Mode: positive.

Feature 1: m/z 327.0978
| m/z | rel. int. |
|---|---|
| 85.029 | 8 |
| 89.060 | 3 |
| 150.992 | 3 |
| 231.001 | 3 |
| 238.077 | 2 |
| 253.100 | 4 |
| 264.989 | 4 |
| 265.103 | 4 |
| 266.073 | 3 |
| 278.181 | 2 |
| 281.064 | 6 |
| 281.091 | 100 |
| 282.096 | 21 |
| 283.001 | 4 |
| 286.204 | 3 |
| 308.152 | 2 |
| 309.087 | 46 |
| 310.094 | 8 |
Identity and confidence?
Ion formula probably C17H15N2O5+. tR 136 s.
Candidates for C17H14N2O5 [M+H]+, with the chance of each: O=C(O)C(Cc1ccc(O)cc1)n1c(=O)[nH]c2ccccc2c1=O 14%; other 86%
Assigned peaks: 85.029 C4H5O2+; 281.091 C16H13N2O3+ (loss of CH2O2); 309.087 C17H13N2O4+ (loss of H2O)

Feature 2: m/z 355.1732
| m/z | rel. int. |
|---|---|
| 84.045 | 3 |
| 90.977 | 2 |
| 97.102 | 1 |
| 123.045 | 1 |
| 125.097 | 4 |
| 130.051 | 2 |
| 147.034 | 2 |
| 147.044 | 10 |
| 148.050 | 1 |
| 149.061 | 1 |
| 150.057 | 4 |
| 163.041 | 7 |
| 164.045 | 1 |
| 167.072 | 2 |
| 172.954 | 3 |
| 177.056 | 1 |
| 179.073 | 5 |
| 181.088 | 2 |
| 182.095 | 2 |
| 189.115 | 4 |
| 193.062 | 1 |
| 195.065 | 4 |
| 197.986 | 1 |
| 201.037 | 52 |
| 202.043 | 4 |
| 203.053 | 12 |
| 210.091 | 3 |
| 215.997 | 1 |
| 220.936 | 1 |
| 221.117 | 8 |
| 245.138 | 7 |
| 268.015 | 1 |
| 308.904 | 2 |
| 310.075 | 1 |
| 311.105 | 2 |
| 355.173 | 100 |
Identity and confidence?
C16H28NaO7+; most likely C16H28O7 as [M+Na]+. No structure assigned. tR 136 s.
Assigned peaks: 147.044 C9H7O2+; 195.065 C10H11O4+ (loss of C6H17NaO3); 201.037 C6H10NaO6+ (loss of C10H18O); 203.053 C6H12NaO6+ (loss of C10H16O); 221.117 C13H17O3+ (loss of C3H11NaO4); 245.138 C12H21O5+ (loss of C4H7NaO2); 355.173 C16H28NaO7+ (precursor)

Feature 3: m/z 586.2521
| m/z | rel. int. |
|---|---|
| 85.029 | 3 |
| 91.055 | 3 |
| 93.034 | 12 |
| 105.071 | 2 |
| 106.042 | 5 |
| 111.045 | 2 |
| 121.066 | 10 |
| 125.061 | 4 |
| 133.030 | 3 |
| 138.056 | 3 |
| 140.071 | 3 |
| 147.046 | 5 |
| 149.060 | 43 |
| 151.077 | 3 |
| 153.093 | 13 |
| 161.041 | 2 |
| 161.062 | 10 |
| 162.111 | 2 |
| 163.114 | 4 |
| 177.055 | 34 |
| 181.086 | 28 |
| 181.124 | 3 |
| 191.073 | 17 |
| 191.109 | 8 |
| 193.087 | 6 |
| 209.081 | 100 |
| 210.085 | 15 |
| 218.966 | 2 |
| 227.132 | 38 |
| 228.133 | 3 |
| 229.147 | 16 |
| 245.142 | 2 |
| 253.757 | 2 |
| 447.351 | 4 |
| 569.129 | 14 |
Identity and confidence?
Ion formula probably C27H40NO13+. A better scan would help confirm this. tR 137 s.
Assigned peaks: 93.034 C6H5O+; 125.061 C7H9O2+; 149.060 C9H9O2+; 177.055 C10H9O3+; 181.086 C10H13O3+; 191.073 C14H9N+•; 193.087 C11H13O3+; 209.081 C11H13O4+; 227.132 C15H17NO+•; 229.147 C15H19NO+•

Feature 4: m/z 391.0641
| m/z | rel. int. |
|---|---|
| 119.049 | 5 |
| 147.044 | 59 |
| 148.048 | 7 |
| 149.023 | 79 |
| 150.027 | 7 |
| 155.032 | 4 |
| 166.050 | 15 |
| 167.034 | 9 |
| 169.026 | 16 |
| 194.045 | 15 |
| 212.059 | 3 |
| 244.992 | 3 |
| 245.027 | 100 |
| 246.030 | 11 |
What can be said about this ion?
[M+Na]+ of C16H16O10; probably COC(=O)C(O)(CC(=O)O)C(OC(=O)C=Cc1ccc(O)cc1)C(=O)O or a near isomer. tR 137 s.
Candidates for C16H16O10 [M+Na]+, with the chance of each: COC(=O)C(O)(CC(=O)O)C(OC(=O)C=Cc1ccc(O)cc1)C(=O)O 28%; other 72%
Assigned peaks: 119.049 C8H7O+; 147.044 C9H7O2+; 149.023 C8H5O3+; 167.034 C8H7O4+; 169.026 C9H6NaO2+; 245.027 C7H10NaO8+ (loss of C9H6O2)

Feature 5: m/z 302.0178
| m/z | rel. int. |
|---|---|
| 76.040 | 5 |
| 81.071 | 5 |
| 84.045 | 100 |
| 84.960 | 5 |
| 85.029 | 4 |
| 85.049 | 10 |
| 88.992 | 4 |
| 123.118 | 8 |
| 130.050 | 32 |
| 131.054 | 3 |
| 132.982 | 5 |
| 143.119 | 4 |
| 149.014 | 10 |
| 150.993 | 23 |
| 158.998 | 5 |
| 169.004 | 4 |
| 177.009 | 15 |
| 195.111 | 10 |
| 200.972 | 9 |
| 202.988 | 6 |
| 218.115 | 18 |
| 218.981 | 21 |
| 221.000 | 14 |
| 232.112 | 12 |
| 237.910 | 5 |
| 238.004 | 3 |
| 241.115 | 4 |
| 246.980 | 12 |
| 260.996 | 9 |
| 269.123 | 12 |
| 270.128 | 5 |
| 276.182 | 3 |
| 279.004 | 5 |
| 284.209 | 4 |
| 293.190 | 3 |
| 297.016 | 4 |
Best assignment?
Low-mass fragments fit 130.050 C5H8NO3+, 84.045 C4H6NO+, 76.040 C2H6NO2+. Ranked ion formulas (unconfirmed): C7H12NO10S+, score 0.08. tR 138 s.

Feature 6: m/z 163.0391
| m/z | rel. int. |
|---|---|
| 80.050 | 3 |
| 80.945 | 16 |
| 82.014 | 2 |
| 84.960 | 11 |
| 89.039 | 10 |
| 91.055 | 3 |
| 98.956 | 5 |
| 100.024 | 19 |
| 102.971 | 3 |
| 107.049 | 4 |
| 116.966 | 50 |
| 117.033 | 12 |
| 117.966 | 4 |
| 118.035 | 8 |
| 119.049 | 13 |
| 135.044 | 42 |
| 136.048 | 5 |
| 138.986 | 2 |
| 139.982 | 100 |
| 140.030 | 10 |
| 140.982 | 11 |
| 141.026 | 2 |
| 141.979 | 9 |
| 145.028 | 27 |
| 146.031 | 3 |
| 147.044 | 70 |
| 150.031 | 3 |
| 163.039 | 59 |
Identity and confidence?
Ion formula probably C9H7O3+. tR 139 s.

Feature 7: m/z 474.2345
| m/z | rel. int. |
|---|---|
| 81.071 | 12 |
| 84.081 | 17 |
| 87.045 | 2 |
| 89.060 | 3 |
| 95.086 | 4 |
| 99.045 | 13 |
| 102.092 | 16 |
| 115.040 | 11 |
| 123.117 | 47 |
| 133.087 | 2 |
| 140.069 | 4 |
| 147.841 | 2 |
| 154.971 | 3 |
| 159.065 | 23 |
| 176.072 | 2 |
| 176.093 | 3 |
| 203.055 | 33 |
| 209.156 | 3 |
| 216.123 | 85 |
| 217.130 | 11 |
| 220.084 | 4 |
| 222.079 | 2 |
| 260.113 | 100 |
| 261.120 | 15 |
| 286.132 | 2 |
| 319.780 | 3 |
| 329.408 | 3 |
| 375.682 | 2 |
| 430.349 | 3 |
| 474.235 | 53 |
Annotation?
Ion formula probably C22H36NO10+. tR 139 s.
Assigned peaks: 81.071 C6H9+; 84.081 C5H10N+; 102.092 C5H12NO+; 123.117 C9H15+; 159.065 C7H11O4+; 203.055 C8H11O6+; 216.123 C10H18NO4+; 260.113 C11H18NO6+; 474.235 C22H36NO10+ (precursor)

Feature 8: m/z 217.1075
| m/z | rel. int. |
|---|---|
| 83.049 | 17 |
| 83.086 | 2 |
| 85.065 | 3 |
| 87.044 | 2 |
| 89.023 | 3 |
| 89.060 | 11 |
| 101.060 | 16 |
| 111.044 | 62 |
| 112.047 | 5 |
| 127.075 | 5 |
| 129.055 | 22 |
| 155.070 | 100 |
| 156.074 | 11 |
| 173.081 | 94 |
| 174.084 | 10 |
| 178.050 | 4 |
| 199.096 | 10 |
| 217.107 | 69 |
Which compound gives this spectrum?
Tentatively Lactone G (AA-DEG), O=C1CCCCC(=O)OCCOCCO1 (C10H16O5, [M+H]+). tR 140 s.
Candidates for C10H16O5 [M+H]+, with the chance of each: Lactone G (AA-DEG), O=C1CCCCC(=O)OCCOCCO1 63%; other 37%
Assigned peaks: 83.049 C5H7O+ (loss of C5H10O4); 89.060 C4H9O2+ (loss of C6H8O3); 101.060 C5H9O2+ (loss of C5H8O3); 111.044 C6H7O2+ (loss of C4H10O3); 127.075 C7H11O2+ (loss of C3H6O3); 129.055 C6H9O3+ (loss of C4H8O2); 155.070 C8H11O3+ (loss of C2H6O2); 173.081 C8H13O4+ (loss of C2H4O); 199.096 C10H15O4+ (loss of H2O); 217.107 C10H17O5+ (precursor)

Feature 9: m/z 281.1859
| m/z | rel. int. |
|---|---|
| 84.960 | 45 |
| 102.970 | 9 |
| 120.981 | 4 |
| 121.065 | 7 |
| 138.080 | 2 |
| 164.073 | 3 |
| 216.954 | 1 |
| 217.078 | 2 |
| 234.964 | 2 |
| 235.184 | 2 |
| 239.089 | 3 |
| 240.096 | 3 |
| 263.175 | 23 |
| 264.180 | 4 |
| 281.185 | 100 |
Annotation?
Ion formula probably C15H25N2O3+. tR 140 s.

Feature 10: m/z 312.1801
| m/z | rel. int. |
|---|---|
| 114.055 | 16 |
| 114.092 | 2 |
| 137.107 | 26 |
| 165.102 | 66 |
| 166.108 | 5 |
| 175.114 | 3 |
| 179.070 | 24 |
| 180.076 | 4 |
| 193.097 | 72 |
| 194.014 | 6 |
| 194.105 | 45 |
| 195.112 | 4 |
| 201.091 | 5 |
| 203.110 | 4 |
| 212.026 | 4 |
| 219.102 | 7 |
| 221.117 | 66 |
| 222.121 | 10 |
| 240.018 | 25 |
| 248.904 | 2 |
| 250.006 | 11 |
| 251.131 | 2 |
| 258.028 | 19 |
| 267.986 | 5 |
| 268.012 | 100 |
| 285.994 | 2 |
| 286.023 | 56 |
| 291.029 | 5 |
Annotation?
Precursor loses C3H9NO2 to 221.117. Low-mass fragments fit 137.107 C8H13N2+, 114.055 C5H8NO2+. tR 141 s.

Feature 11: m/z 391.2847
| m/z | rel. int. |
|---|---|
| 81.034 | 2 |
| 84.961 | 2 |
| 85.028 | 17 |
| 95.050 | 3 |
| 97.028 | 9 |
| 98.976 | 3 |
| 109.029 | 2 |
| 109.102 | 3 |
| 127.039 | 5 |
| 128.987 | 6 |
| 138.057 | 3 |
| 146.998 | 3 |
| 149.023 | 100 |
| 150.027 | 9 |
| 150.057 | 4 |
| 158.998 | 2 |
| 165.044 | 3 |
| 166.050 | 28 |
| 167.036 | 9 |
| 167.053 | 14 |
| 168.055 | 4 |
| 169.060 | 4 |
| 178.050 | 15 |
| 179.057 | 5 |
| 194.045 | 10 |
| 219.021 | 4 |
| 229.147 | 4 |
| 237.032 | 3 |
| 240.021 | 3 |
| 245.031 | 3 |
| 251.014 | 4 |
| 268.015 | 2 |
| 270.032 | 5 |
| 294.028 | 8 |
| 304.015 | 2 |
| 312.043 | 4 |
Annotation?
Tentatively Dioctyl Phthalate, CCCCCCCCOC(=O)c1ccccc1C(=O)OCCCCCCCC or a related isomer (C24H38O4, [M+H]+). Class: Benzene and substituted derivatives. tR 141 s.
Assigned peaks: 85.028 C4H5O2+; 97.028 C5H5O2+; 127.039 C6H7O3+; 149.023 C8H5O3+

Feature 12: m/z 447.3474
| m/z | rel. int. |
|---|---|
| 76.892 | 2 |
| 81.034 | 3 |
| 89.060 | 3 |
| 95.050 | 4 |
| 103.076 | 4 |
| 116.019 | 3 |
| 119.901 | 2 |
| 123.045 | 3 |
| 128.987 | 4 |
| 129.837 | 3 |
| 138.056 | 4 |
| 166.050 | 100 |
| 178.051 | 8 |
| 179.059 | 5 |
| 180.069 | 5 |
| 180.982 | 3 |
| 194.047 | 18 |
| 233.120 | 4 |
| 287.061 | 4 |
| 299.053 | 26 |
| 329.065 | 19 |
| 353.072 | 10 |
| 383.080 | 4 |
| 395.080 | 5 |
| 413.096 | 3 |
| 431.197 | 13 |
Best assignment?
Ion formula probably C28H47O4+. Much of the strong signal is not assigned to this ion. tR 141 s.

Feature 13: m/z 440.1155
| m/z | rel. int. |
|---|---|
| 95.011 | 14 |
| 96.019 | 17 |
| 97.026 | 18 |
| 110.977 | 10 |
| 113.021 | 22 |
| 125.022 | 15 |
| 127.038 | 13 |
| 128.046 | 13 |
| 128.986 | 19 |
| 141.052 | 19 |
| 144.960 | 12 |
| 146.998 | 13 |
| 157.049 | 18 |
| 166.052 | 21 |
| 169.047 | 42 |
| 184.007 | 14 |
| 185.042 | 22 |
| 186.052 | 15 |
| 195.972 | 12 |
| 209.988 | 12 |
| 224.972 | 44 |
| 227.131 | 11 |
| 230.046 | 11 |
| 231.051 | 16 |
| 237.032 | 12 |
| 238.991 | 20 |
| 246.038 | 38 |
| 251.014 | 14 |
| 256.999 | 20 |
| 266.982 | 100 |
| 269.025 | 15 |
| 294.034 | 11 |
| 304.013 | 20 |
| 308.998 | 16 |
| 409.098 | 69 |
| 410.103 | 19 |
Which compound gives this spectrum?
C17H23NNaO11+; most likely C17H23NO11 as [M+Na]+. No structure assigned. A better scan would help confirm this. tR 142 s.
Assigned peaks: 95.011 C3H4NaO2+; 97.026 C3H6NaO2+; 113.021 C3H6NaO3+; 125.022 C6H5O3+; 127.038 C6H7O3+; 141.052 C5H10NaO3+; 157.049 C7H9O4+; 169.047 C6H10NaO4+; 185.042 C6H10NaO5+; 186.052 C9H9NNaO2+; 195.972 C3H2NO9+; 209.988 C4H4NO9+; 227.131 C15H17NO+•; 230.046 C12H8NO4+; 231.051 C9H11O7+; 238.991 C5H5NO10+•; 246.038 C10H9NNaO5+ (loss of C7H14O6); 269.025 C9H10NaO8+ (loss of C8H13NO3); 294.034 C11H11NaO8+•; 409.098 C16H20NNaO10+•

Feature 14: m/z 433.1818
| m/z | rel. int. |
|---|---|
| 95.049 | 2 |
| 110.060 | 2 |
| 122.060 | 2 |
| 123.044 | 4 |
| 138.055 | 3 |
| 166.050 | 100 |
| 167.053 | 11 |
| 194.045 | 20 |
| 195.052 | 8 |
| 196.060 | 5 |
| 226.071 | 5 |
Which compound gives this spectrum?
C18H29N2O10+; most likely C18H25NO10 as [M+NH4]+. No structure assigned. A better scan would help confirm this. tR 143 s.
Assigned peaks: 166.050 C8H8NO3+; 194.045 C9H8NO4+; 196.060 C9H10NO4+; 226.071 C10H12NO5+

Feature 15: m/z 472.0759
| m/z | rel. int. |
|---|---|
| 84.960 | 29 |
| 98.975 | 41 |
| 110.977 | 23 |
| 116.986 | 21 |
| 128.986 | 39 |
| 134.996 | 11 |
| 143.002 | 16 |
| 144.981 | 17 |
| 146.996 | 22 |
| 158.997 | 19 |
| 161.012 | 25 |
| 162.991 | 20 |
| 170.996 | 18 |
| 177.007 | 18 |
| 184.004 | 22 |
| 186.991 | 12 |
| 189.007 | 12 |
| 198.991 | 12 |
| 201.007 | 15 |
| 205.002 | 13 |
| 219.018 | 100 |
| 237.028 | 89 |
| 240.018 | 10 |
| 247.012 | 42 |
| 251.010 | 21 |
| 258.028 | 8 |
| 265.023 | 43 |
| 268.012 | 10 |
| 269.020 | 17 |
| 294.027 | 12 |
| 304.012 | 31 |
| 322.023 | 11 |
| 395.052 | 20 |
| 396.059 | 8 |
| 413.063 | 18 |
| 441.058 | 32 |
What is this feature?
Likely metal adduct ion. tR 143 s.

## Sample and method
Organism or sample type: Zea mays with Bacillus subtilis
Instrument: Q-Exactive
Study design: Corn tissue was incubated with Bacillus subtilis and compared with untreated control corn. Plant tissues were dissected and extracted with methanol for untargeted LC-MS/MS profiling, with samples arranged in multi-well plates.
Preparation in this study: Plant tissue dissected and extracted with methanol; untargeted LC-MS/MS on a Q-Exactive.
Material: corn plant tissue
Treatment: Bacillus subtilis inoculation
Extract: methanol
Study: Corn-Bacillus Interaction V
